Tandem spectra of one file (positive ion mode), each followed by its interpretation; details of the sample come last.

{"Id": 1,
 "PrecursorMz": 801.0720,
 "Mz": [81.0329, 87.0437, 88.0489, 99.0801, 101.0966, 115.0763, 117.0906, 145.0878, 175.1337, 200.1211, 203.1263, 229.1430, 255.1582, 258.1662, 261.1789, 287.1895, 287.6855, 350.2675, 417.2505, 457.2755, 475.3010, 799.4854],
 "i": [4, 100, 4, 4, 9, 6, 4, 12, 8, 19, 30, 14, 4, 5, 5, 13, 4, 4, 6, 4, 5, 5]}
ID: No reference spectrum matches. No confident formula. Low-mass fragments fit 101.0966 C6H13O+, 87.0437 C4H7O2+. Eluted at 542 s.

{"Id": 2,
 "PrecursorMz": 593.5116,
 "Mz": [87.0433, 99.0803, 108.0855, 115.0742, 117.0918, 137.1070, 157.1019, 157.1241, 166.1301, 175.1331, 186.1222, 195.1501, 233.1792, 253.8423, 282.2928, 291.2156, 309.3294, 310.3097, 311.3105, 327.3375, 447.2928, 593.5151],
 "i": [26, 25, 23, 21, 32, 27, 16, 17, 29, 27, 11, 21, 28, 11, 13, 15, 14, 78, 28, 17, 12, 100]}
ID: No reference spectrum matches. No confident formula. Low-mass fragments fit 157.1019 C12H13+, 137.1070 C8H13N2+, 99.0803 C6H11O+. Eluted at 564 s.

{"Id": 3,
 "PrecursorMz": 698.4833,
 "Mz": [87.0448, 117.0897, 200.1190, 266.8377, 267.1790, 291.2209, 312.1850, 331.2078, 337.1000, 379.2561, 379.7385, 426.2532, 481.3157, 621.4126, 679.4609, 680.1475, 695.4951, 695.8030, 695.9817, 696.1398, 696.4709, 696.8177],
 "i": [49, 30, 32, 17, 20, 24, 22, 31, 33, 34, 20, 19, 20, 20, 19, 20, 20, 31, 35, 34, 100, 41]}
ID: Best ion formula, uncertain: C38H68NO10+. Eluted at 623 s.

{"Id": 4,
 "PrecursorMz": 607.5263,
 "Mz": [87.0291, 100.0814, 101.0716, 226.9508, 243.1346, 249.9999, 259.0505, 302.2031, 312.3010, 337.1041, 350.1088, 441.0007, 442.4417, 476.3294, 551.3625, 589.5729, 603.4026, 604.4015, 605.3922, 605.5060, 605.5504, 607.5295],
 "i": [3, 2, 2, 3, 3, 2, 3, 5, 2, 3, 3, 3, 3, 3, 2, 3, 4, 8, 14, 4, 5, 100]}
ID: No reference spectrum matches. No confident formula. Low-mass fragments fit 101.0716 C4H9N2O+. Eluted at 610 s.

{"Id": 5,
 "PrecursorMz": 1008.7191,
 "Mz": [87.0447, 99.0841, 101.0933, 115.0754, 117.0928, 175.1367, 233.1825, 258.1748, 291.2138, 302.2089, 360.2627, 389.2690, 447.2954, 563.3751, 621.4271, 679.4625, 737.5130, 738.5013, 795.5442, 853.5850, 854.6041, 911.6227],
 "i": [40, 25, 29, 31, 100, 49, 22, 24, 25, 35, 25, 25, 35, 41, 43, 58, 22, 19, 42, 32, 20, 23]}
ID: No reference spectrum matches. No confident formula. Low-mass fragments fit 115.0754 C6H11O2+, 87.0447 C4H7O2+. Eluted at 618 s.

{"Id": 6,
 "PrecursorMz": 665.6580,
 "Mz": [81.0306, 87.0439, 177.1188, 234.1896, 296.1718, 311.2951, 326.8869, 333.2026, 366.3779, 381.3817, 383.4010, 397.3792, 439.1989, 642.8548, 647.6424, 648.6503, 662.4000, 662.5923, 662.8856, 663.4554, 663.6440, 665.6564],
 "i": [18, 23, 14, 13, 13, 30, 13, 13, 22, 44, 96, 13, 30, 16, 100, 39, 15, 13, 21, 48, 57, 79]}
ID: Ion formula C42H85N2O3+; adduct and structure open. This scan alone may not settle the call. Eluted at 589 s.

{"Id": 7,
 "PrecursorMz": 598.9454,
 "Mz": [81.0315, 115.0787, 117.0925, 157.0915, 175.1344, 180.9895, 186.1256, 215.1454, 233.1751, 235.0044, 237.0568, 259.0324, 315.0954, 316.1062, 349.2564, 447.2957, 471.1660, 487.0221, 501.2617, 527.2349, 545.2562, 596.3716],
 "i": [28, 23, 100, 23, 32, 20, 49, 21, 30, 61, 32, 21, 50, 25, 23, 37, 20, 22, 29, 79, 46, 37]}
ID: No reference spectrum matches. No confident formula. Eluted at 444 s.

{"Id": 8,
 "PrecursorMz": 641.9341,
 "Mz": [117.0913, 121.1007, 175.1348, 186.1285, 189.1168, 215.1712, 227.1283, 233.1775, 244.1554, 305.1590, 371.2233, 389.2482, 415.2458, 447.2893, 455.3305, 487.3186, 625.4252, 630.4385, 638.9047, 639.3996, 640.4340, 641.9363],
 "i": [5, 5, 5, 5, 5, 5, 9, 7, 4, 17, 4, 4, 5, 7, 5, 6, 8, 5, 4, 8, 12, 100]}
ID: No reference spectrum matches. No confident formula. Low-mass fragments fit 121.1007 C9H13+, 117.0913 C6H13O2+. Eluted at 460 s.

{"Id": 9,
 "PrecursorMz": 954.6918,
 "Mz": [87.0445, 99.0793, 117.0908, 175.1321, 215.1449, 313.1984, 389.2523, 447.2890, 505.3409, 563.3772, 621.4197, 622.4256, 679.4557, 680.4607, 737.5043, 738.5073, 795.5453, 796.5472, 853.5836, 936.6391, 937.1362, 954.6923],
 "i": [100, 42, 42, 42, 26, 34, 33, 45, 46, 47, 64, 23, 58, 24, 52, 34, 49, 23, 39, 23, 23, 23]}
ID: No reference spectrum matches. No confident formula. Low-mass fragments fit 117.0908 C6H13O2+, 87.0445 C4H7O2+. Eluted at 590 s.

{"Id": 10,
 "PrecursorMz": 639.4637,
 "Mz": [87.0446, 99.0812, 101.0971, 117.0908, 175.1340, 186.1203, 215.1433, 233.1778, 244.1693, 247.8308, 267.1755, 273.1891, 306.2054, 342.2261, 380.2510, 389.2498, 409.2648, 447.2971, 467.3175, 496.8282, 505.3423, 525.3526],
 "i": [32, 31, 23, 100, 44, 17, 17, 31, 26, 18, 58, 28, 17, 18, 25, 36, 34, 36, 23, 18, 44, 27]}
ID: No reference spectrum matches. No confident formula. Low-mass fragments fit 117.0908 C6H13O2+, 87.0446 C4H7O2+. Eluted at 584 s.

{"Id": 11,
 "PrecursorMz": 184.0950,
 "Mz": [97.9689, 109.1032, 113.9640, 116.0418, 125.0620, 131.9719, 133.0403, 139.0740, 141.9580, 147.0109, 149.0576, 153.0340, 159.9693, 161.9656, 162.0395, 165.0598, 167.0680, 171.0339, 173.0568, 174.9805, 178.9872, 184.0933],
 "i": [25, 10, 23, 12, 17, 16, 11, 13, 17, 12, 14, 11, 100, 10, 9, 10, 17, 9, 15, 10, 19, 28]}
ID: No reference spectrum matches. No confident formula. Neutral losses: NH3 to 167.0680, H2O + NH3 to 149.0576, CH3NO to 139.0740. Eluted at 44 s.

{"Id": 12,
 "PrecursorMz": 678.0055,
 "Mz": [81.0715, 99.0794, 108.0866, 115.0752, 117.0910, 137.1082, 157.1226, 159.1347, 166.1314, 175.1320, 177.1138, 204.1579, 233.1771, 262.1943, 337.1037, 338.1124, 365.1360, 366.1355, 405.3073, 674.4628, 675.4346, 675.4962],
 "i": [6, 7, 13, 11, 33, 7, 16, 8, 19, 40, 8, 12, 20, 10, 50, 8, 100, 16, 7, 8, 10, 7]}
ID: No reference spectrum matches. No confident formula. Low-mass fragments fit 157.1226 C9H17O2+, 117.0910 C6H13O2+, 115.0752 C6H11O2+. Eluted at 483 s.

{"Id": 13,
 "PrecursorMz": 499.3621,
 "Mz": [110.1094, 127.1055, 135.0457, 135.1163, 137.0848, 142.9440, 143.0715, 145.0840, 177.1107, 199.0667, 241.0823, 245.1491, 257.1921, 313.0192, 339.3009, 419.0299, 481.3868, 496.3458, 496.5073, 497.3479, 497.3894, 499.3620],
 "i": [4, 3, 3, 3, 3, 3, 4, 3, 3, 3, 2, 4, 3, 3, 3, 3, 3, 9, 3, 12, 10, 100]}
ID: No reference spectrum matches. No confident formula. Low-mass fragments fit 135.1163 C10H15+. Eluted at 453 s.

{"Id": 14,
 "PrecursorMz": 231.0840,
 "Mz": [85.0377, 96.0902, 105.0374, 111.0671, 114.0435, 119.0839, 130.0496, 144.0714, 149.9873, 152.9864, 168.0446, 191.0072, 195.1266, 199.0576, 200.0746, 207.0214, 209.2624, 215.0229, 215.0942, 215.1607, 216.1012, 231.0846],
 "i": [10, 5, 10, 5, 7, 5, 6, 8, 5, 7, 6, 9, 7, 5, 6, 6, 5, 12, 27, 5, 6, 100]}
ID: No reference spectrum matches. No confident formula. Neutral losses: CH4O to 199.0576. Eluted at 37 s.

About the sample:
Species: Homo sapiens
Instrument: maXis
Sample: material: feces
Data set: Danone fermentation study
